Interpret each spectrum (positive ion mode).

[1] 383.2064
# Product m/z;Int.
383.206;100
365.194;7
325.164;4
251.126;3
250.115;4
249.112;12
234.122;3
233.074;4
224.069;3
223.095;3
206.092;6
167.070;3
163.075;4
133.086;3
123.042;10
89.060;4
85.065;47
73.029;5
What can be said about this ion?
Tentative composition C18H32NaO7+. This scan alone may not settle the call. Confidence 0.61. Elutes at 2.1 min.
Peak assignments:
  73.029 = C3H5O2+
  85.065 = C5H9O+
  89.060 = C4H9O2+
  123.042 = C5H8NaO2+
  133.086 = C6H13O3+
  163.075 = C10H11O2+
  167.070 = C9H11O3+
  223.095 = C10H16NaO4+
  251.126 = C12H20NaO4+
  365.194 = C18H30NaO6+ (H2O lost)
  383.206 = C18H32NaO7+ precursor

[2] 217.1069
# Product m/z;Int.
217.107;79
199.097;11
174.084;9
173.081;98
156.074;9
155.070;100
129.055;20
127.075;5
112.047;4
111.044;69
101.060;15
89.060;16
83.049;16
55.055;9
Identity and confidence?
Tentatively Lactone G (AA-DEG), O=C1CCCCC(=O)OCCOCCO1 (C10H16O5, [M+H]+). Confidence 0.63. Elutes at 2.1 min.
Peak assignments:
  55.055 = C4H7+
  83.049 = C5H7O+
  89.060 = C4H9O2+
  101.060 = C5H9O2+
  111.044 = C6H7O2+
  127.075 = C7H11O2+ (C3H6O3 lost)
  129.055 = C6H9O3+ (C4H8O2 lost)
  155.070 = C8H11O3+ (C2H6O2 lost)
  173.081 = C8H13O4+ (C2H4O lost)
  199.097 = C10H15O4+ (H2O lost)
  217.107 = C10H17O5+ precursor
Chance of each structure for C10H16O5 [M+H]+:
  Lactone G (AA-DEG), O=C1CCCCC(=O)OCCOCCO1 (63%)
  something else (37%)

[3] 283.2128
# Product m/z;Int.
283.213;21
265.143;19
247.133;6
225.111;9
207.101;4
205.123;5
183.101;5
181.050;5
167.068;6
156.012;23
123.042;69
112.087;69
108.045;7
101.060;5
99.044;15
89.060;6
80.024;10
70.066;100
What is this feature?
By mass alone: 80.024 C3H2N3+, 70.066 C4H8N+. Commonly read as 70.066 (proline immonium), though other structures fit. Formula: undetermined. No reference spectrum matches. Elutes at 2.1 min.

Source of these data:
Species: Homo sapiens
Instrument: Q Exactive
Sample: material: oral cavity swab; time: day 7; method: C18 reverse phase, positive ESI, Q Exactive; extract: ethanol-water (9:1)
